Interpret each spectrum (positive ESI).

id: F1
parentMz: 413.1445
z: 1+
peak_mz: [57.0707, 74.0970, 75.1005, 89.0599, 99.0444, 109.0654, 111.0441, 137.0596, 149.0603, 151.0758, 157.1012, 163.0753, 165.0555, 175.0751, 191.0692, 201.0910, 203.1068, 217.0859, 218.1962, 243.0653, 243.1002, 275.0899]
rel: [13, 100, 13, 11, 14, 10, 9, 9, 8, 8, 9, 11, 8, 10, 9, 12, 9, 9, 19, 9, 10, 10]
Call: Best ion formula, uncertain: C19H25O10+. Some main peaks are unassigned, so the spectrum may be mixed. Retention 3.9 min.

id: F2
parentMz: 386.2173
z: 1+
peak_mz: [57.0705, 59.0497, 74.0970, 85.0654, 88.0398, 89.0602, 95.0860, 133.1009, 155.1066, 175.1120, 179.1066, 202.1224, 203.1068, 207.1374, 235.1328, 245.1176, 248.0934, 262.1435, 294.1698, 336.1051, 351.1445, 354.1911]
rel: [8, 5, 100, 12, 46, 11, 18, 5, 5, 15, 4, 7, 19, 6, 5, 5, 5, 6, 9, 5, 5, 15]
ion: ["C4H9+", "C3H7O+", "C4H12N+", "C5H9O+", "C3H6NO2+", "C4H9O2+", "C7H11+", "C10H13+", "C9H15O2+", "C12H15O+", "C11H15O2+", "C13H16NO+", "C13H15O2+", "C13H19O2+", "C14H19O3+", null, null, null, "C16H24NO4+ (C3H8O3 lost)", null, null, "C18H28NO6+ (CH4O lost)"]
Call: C19H32NO7+; most likely C19H31NO7 as [M+H]+. No structure assigned. (p = 0.79). Retention 3.9 min.

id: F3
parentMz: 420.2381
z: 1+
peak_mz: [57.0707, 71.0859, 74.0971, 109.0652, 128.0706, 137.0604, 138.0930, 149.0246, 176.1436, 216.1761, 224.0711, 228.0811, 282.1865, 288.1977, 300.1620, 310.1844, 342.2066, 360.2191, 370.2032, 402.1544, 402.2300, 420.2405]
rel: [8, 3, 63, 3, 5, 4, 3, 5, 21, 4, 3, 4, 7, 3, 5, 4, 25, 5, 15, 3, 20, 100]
ion: ["C4H9+", "C5H11+", "C4H12N+", "C7H9O+", "C6H10NO2+", "C8H9O2+", null, "C8H5O3+", "C12H18N+", "C15H22N+", "C14H10NO2+", "C17H10N+", "C19H24NO+", null, null, null, "C21H28NO3+ (C2H6O3 lost)", null, null, null, null, "C23H34NO6+ precursor"]
Call: C23H34NO6+; most likely C23H33NO6 as [M+H]+. No structure assigned. (p = 0.83). Retention 4.0 min.
Chance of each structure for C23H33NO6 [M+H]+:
CCCCC12C3CC4C5C(C)C(OC)(C6OC(=O)C(C)=C6OC)OC5(O3)C1CCN42: 0.08
CCCCC12C3CC4C5C(C)C(C(=O)C(OC)=C(C)C(=O)OC)OC5(O3)C1CCN42: 0.07
not listed: 0.85

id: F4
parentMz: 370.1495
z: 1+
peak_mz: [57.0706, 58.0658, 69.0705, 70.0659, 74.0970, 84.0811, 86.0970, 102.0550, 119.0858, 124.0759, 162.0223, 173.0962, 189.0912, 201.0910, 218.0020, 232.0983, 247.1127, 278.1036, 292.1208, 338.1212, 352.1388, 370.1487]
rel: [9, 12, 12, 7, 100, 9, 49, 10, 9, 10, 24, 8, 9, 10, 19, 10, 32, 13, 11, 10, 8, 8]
ion: ["C4H9+", "C3H8N+", "C5H9+", "C4H8N+", "C4H12N+", "C5H10N+", "C5H12N+", "C4H8NO2+", "C9H11+", "C7H10NO+", null, "C12H13O+", "C12H13O2+", "C13H13O2+", null, "C13H14NO3+", null, "C14H16NO5+ (C3H8O3 lost)", null, null, "C17H22NO7+ (H2O lost)", "C17H24NO8+ precursor"]
Call: Best ion formula, uncertain: C17H24NO8+. A better scan would help confirm this. (p = 0.80). Retention 4.0 min.

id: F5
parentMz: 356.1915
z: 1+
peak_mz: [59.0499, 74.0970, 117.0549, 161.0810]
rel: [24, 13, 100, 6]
ion: ["C3H7O+", null, "C5H9O3+", "C7H13O4+"]
Call: C14H30NO9+; most likely C14H26O9 as [M+NH4]+. No structure assigned. (p = 0.77). Retention 4.0 min.
Chance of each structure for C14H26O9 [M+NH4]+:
COC(=O)COCCOCCOCCOCCOCC(=O)OC: 0.23
COCCOCCOCC(=O)OC(=O)COCCOCCOC: 0.03
not listed: 0.74

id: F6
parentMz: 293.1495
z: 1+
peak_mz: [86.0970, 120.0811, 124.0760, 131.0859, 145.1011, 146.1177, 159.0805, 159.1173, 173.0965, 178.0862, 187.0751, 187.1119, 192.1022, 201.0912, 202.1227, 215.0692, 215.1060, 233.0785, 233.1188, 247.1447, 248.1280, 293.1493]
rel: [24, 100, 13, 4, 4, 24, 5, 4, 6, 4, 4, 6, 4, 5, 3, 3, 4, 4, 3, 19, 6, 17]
ion: ["C5H12N+", "C8H10N+", "C7H10NO+", null, "C11H13+", "C7H16NO2+", "C11H11O+", null, "C12H13O+", null, "C12H11O2+", "C13H15O+", "C11H14NO2+", "C13H13O2+ (C2H8N2O2 lost)", null, null, null, null, null, "C14H19N2O2+ (CH2O2 lost)", "C14H18NO3+ (CH3NO lost)", "C15H21N2O4+ precursor"]
Call: Best ion formula, uncertain: C15H21N2O4+. A better scan would help confirm this. (p = 0.82). Retention 4.0 min.

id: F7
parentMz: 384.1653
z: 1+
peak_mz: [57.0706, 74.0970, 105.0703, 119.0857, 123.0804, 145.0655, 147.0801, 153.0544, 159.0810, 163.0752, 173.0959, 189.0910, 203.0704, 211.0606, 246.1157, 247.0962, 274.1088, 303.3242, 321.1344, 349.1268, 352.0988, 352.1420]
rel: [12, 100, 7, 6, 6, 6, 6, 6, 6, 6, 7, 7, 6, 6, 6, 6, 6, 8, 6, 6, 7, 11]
ion: ["C4H9+", "C4H12N+", "C8H9+", "C9H11+", "C8H11O+", "C10H9O+", "C10H11O+", "C8H9O3+", "C11H11O+", "C10H11O2+", "C12H13O+", "C12H13O2+", "C12H11O3+", "C10H11O5+", null, "C14H15O4+", "C15H16NO4+", null, "C17H21O6+ (CH5NO2 lost)", null, null, null]
Call: Best ion formula, uncertain: C18H26NO8+. (p = 0.85). Retention 4.0 min.

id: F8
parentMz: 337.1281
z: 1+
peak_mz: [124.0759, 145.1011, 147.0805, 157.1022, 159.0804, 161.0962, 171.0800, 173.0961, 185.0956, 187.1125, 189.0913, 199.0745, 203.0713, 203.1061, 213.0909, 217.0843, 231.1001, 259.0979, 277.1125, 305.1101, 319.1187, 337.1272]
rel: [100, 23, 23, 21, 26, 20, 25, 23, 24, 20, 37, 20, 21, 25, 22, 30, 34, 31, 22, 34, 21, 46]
ion: [null, "C11H13+", "C10H11O+", "C12H13+", "C11H11O+", "C11H13O+", "C12H11O+", "C12H13O+", "C13H13O+", "C13H15O+", "C12H13O2+", null, "C12H11O3+", "C13H15O2+", "C14H13O2+", null, null, "C15H15O4+ (C2H6O3 lost)", null, null, "C17H19O6+ (H2O lost)", "C17H21O7+ precursor"]
Call: The ion is C17H21O7+. A better scan would help confirm this. (p = 0.97). Retention 4.0 min.

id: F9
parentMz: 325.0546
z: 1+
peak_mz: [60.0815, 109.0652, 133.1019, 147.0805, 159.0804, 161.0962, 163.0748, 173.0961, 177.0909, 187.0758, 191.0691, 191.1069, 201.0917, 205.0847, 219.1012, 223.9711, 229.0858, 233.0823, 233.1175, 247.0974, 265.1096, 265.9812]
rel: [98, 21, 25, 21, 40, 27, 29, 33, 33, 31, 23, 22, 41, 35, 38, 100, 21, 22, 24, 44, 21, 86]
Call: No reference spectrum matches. No formula scored well. Losses from the precursor: C3H9N to 265.9812. Low-mass fragments fit 109.0652 C7H9O+. Retention 4.0 min.

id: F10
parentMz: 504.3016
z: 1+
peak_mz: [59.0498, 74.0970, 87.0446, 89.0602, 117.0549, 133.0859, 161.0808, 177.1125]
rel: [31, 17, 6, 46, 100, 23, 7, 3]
ion: ["C3H7O+", null, "C4H7O2+", "C4H9O2+ from *CCOCCO", "C5H9O3+", "C6H13O3+ from *CCOCCOCCO", "C7H13O4+", null]
Call: [M+NH4]+ of C21H42O12, probably COC(=O)COCCOCCOCCOCCOCCOCCOCCOCCOCCO. Class: Carboxylic acids and derivatives. (p = 0.78). Retention 4.0 min.
Chance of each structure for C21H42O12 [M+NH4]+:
COC(=O)COCCOCCOCCOCCOCCOCCOCCOCCOCCO: 0.78
not listed: 0.22

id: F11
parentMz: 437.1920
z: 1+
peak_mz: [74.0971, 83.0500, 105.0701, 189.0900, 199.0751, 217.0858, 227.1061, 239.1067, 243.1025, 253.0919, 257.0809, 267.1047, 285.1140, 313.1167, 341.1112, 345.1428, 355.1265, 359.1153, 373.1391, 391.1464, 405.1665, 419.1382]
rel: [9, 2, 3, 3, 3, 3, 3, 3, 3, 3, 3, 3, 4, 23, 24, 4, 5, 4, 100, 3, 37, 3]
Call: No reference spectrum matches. Candidate ion formulas, none certain: C21H29N2O8+, score 0.44. Losses from the precursor: CH4O to 405.1665. Retention 4.1 min.

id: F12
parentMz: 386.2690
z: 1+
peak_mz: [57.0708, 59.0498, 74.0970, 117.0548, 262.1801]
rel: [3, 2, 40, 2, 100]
ion: [null, null, "C4H12N+", null, "C16H24NO2+"]
Call: Best ion formula, uncertain: C24H36NO3+. (p = 0.81). Retention 4.1 min.

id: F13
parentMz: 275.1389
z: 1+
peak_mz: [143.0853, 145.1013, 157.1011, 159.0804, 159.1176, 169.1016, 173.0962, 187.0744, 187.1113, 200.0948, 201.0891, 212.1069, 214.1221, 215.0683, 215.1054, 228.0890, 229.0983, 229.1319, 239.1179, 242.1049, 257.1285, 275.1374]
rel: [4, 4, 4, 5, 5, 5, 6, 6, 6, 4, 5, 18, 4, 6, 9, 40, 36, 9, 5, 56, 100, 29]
ion: [null, null, "C12H13+", "C11H11O+", "C12H15+", "C13H13+", "C12H13O+", null, "C13H15O+ (C2H4N2O2 lost)", null, null, "C14H14NO+ (CH5NO2 lost)", null, null, null, "C13H12N2O2+•", "C13H13N2O2+ (C2H6O lost)", null, "C15H15N2O+ (2 H2O lost)", "C14H14N2O2+•", "C15H17N2O2+ (H2O lost)", "C15H19N2O3+ precursor"]
Call: C15H19N2O3+; most likely C15H18N2O3 as [M+H]+. No structure assigned. (p = 0.87). Retention 4.1 min.

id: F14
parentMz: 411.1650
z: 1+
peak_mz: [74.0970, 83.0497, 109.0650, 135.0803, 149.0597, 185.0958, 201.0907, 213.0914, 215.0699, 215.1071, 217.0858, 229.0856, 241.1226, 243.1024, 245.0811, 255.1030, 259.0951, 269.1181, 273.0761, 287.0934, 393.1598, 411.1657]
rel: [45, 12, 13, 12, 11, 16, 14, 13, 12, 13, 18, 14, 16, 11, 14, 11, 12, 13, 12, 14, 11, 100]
ion: [null, "C5H7O+", "C7H9O+", "C9H11O+", "C9H9O2+", "C13H13O+", "C13H13O2+", "C14H13O2+", "C13H11O3+", "C14H15O2+", "C13H13O3+", "C14H13O3+", "C16H17O2+", "C15H15O3+", "C14H13O4+", null, null, "C17H17O3+", null, null, null, "C20H27O9+ precursor"]
Call: Best ion formula, uncertain: C20H27O9+. (p = 0.82). Retention 4.1 min.

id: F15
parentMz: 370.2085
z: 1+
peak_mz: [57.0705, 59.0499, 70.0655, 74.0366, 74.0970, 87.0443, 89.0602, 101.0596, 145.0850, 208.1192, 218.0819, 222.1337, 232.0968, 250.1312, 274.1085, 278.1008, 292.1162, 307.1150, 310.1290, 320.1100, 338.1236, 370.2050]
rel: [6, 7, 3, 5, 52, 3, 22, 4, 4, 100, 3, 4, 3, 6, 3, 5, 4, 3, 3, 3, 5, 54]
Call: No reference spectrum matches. No formula scored well. Low-mass fragments fit 89.0602 C4H9O2+, 74.0970 C4H12N+, 57.0705 C4H9+. Possible markers: 89.0602 (polyethylene glycol unit). Retention 4.1 min.

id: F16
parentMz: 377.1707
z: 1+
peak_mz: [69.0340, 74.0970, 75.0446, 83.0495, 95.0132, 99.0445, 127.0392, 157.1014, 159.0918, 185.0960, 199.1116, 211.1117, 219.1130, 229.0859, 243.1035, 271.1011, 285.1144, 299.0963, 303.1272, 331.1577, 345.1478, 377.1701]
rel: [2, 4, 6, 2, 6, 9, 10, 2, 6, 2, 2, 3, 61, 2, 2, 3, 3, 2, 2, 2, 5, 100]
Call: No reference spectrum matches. Candidate ion formulas, none certain: C19H25N2O6+, score 0.60. If right, neutral C19H24N2O6, [M+H]+. If C19H25N2O6+: main product ions: 219.1130 C12H15N2O2+, 211.1117 C15H15O+, 159.0918 C10H11N2+, 127.0392 C6H7O3+, 99.0445 C5H7O2+, 95.0132 C5H3O2+, 75.0446 C3H7O2+, 74.0970 C4H12N+. Retention 4.1 min.

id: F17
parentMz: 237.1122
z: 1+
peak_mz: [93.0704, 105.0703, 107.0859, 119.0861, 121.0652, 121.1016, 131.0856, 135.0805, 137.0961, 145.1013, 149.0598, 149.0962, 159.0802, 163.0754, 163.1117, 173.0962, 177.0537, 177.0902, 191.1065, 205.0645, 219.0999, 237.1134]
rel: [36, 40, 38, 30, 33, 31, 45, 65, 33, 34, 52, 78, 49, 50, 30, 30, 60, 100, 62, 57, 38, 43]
ion: ["C7H9+", "C8H9+", "C8H11+", "C9H11+", "C8H9O+", "C9H13+", "C10H11+", "C9H11O+", "C9H13O+", "C11H13+ (C2H4O4 lost)", "C9H9O2+ (C4H8O2 lost)", "C10H13O+ (C3H4O3 lost)", "C11H11O+ (C2H6O3 lost)", "C10H11O2+ (C3H6O2 lost)", "C11H15O+ (C2H2O3 lost)", "C12H13O+ (CH2O2 + H2O lost)", null, null, "C12H15O2+ (CH2O2 lost)", null, null, "C13H17O4+ precursor"]
Call: The ion is C13H17O4+. (p = 1.00). Retention 4.1 min.

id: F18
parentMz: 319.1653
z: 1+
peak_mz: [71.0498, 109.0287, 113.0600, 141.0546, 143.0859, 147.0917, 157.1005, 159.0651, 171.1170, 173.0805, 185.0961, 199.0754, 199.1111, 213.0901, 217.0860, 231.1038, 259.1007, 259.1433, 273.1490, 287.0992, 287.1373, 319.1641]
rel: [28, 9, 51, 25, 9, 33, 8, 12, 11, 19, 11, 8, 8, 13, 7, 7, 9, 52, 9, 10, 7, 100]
ion: ["C4H7O+", "C6H5O2+", "C6H9O2+", "C7H9O3+", "C11H11+", "C9H11N2+", "C12H13+", "C7H11O4+", "C13H15+", "C8H13O4+", "C13H13O+", "C13H11O2+", null, null, "C13H13O3+", "C17H13N+•", null, null, null, null, null, "C17H23N2O4+ precursor"]
Call: Best ion formula, uncertain: C17H23N2O4+. A better scan would help confirm this. (p = 0.83). Retention 4.1 min.

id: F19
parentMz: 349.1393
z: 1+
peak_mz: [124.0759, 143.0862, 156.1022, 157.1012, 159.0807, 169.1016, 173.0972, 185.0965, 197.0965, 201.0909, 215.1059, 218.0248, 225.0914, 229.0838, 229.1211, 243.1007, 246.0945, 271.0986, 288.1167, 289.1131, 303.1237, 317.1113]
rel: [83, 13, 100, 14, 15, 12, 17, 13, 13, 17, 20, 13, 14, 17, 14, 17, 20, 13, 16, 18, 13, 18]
ion: ["C7H10NO+", "C11H11+", "C8H14NO2+", "C12H13+", "C11H11O+", "C13H13+", "C12H13O+", "C13H13O+", "C14H13O+", "C13H13O2+", null, null, "C15H13O2+", null, null, null, null, null, null, null, null, null]
Call: C17H21N2O6+; most likely C17H20N2O6 as [M+H]+. No structure assigned. (p = 0.80). Retention 4.1 min.

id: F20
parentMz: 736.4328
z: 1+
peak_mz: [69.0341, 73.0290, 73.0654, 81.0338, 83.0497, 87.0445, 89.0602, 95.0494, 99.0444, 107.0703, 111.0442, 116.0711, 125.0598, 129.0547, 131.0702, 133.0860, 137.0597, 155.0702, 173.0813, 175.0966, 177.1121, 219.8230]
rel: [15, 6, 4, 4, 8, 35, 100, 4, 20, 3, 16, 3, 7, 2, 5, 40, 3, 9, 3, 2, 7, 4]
ion: ["C4H5O+", "C3H5O2+", null, null, "C5H7O+", "C4H7O2+", "C4H9O2+", null, "C5H7O2+", null, "C6H7O2+", null, "C7H9O2+", null, "C6H11O3+", "C6H13O3+", null, "C8H11O3+", null, null, "C8H17O4+", null]
Call: C32H66NO17+; most likely C32H62O17 as [M+NH4]+. No structure assigned. (p = 0.87). Retention 4.2 min.
Chance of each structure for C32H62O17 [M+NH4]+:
OCCOCCOCCOCCOCCOCCOCCOC1COC2C(OCCOCCOCCOCCOCCOCCO)COC12 (in silico): 0.12
not listed: 0.88

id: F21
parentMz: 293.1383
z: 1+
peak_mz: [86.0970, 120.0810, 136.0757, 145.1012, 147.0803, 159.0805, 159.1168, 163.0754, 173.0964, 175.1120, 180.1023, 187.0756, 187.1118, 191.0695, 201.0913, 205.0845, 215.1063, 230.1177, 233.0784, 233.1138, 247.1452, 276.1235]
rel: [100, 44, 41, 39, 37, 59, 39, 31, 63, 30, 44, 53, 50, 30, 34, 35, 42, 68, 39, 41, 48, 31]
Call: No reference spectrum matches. No formula scored well. Losses from the precursor: C6H10O4 to 147.0803. Low-mass fragments fit 159.1168 C12H15+, 159.0805 C11H11O+, 147.0803 C10H11O+, 145.1012 C11H13+, 136.0757 C8H10NO+, 120.0810 C8H10N+, 86.0970 C5H12N+. Possible markers: 136.0757 (tyrosine immonium), 120.0810 (phenylalanine immonium), 86.0970 (leucine or isoleucine immonium). Retention 4.2 min.

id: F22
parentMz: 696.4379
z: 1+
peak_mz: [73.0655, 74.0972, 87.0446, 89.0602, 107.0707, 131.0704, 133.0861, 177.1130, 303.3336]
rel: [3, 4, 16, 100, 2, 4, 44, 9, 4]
ion: [null, null, "C4H7O2+", "C4H9O2+ from *CCOCCO", null, null, "C6H13O3+ from *CCOCCOCCO", "C8H17O4+ from *CCOCCOCCOCCO", null]
Call: [M+NH4]+ of C30H62O16, probably HO-PEG15-OH, OCCOCCOCCOCCOCCOCCOCCOCCOCCOCCOCCOCCOCCOCCOCCO. Class: Organooxygen compounds. (p = 0.89). Retention 4.2 min.
Chance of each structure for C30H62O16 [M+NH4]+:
HO-PEG15-OH, OCCOCCOCCOCCOCCOCCOCCOCCOCCOCCOCCOCCOCCOCCOCCO: 0.89
not listed: 0.11

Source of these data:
Source given for the study: environmental samples
MS platform: Q Exactive HF
Preparation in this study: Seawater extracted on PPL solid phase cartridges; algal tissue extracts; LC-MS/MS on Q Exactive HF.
Run details: setting: kelp forest site 1; water position: Benthos; extract: PPL solid phase extraction; material: seawater dissolved organic matter
Data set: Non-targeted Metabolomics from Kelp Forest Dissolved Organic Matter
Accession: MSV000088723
